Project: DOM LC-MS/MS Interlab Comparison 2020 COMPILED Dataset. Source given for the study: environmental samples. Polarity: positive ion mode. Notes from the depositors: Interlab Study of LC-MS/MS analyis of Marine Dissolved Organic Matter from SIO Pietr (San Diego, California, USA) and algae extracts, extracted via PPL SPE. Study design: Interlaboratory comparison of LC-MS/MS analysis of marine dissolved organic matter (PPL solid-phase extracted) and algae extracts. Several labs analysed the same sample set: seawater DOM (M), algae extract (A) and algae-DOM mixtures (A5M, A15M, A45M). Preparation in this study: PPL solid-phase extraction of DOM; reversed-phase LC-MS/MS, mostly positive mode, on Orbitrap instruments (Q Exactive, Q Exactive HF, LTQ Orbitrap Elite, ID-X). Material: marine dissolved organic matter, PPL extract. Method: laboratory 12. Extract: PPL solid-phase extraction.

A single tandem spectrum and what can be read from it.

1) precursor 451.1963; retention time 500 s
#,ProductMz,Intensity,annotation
1,81.0709,34,C6H9+
2,83.0501,38,C5H7O+
3,93.0707,39,C7H9+
4,95.0500,44,C6H7O+
5,95.0864,36,C7H11+
6,97.0656,33,C6H9O+
7,99.0449,33,C5H7O2+
8,105.0706,32,C8H9+
9,107.0862,46,C8H11+
10,109.0656,47,C7H9O+
11,109.1020,33,C8H13+
12,119.0862,46,C9H11+
13,121.0652,34,C8H9O+
14,121.1018,36,
15,123.0811,43,
16,133.1017,34,
17,135.0808,39,
18,138.1281,100,
19,145.1016,36,
20,147.0807,35,C10H11O+
21,161.0966,35,C11H13O+
22,165.0915,32,C10H13O2+
23,173.0968,33,C12H13O+
24,187.1124,35,C13H15O+
25,189.0920,33,C12H13O2+
26,199.1123,36,C14H15O+
27,213.1280,31,C15H17O+
28,215.1074,32,C14H15O2+
29,253.1236,33,C17H17O2+
30,267.1391,31,C18H19O2+
31,295.1333,30,
32,313.1443,46,C19H21O4+
33,327.1598,32,C20H23O4+
34,341.1396,34,C20H21O5+
35,373.1649,33,C21H25O6+ (C2H6O3 lost)
36,419.1734,30,C22H27O8+ (CH4O lost)
Call: Likely formula C23H30O9 ([M+H]+, ion C23H31O9+). (p = 0.84)
